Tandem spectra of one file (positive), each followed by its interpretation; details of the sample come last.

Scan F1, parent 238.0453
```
195.0032   999 (C3H9NaO6P+ (loss of C2H5N))
85.0286   279 (C4H5O2+)
178.0867   181
84.0811   172 (C5H10N+)
142.0498   164
160.0600   151
138.0551   136
194.1548   135
86.0965   135 (C5H12N+)
206.1042   132
164.0703   128
84.0448   123 (C4H6NO+)
126.0551   118
128.0708   112
220.0982   109
143.0706   106
166.1230   105
220.0813   102
```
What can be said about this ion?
Likely glycerol-3-phosphoethanolamine, NCCOP(=O)(O)OCC(O)CO (C5H14NO6P, [M+Na]+). tR 37 s.
Chance of each structure for C5H14NO6P [M+Na]+: 0.83 glycerol-3-phosphoethanolamine, NCCOP(=O)(O)OCC(O)CO; 0.17 not listed

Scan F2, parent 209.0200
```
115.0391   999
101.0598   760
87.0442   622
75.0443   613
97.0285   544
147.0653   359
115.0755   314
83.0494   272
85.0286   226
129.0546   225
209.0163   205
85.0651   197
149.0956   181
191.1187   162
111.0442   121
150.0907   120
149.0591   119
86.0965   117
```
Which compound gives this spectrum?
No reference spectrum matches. No formula scored well. Mass differences fit HPO3 to 129.0546. Low-mass fragments fit 129.0546 C6H9O3+, 115.0391 C5H7O3+, 111.0442 C6H7O2+, 101.0598 C5H9O2+, 97.0285 C5H5O2+, 87.0442 C4H7O2+, 85.0651 C5H9O+, 85.0286 C4H5O2+, 83.0494 C5H7O+, 75.0443 C3H7O2+. tR 38 s.

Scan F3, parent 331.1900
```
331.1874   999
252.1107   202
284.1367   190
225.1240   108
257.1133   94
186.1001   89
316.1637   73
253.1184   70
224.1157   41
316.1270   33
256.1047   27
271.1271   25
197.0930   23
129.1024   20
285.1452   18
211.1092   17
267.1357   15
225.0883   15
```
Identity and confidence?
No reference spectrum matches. No formula scored well. Low-mass fragments fit 129.1024 C6H13N2O+. tR 70 s.

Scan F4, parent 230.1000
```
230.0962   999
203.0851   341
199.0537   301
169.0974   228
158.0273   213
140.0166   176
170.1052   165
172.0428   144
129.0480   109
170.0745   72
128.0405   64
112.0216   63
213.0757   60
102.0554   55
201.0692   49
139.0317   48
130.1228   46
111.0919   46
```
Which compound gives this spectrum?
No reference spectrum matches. No formula scored well. Low-mass fragments fit 130.1228 C7H16NO+, 111.0919 C6H11N2+, 102.0554 C4H8NO2+. tR 123 s.

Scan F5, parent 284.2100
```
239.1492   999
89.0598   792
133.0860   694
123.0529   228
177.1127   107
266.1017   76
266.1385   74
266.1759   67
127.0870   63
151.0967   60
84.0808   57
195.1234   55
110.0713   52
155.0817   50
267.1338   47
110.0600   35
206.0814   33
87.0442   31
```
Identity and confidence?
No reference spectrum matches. No formula scored well. Low-mass fragments fit 155.0817 C7H11N2O2+, 127.0870 C6H11N2O+, 110.0713 C5H8N3+, 84.0808 C5H10N+. tR 135 s.

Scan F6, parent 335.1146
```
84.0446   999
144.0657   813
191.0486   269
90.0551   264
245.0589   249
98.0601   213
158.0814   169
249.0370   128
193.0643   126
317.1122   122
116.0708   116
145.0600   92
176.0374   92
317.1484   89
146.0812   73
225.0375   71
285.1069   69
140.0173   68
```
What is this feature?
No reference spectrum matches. Ranked ion formulas (unconfirmed): C18H15N4O3+ (67% of fragment height). Low-mass fragments fit 144.0657 C6H10NO3+, 116.0708 C5H10NO2+, 98.0601 C5H8NO+, 90.0551 C3H8NO2+, 84.0446 C4H6NO+. tR 135 s.

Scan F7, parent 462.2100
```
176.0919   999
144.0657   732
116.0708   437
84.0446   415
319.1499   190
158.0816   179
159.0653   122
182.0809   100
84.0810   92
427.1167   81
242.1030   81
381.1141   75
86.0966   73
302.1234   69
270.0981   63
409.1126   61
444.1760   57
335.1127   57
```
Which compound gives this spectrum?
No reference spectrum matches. Ranked ion formulas (unconfirmed): C22H33NNaO8+ (81% of fragment height). Low-mass fragments fit 159.0653 C7H11O4+, 158.0816 C7H12NO3+, 144.0657 C6H10NO3+, 116.0708 C5H10NO2+, 86.0966 C5H12N+, 84.0810 C5H10N+, 84.0446 C4H6NO+. tR 209 s.

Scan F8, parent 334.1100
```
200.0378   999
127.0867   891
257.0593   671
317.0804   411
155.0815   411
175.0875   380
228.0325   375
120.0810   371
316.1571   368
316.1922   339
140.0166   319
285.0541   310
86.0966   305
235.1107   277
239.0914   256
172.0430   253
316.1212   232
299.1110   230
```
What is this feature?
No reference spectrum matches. No formula scored well. Low-mass fragments fit 127.0867 C6H11N2O+, 120.0810 C8H10N+, 86.0966 C5H12N+. tR 263 s.

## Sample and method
Source given for the study: environmental samples
MS platform: Q Exactive
Run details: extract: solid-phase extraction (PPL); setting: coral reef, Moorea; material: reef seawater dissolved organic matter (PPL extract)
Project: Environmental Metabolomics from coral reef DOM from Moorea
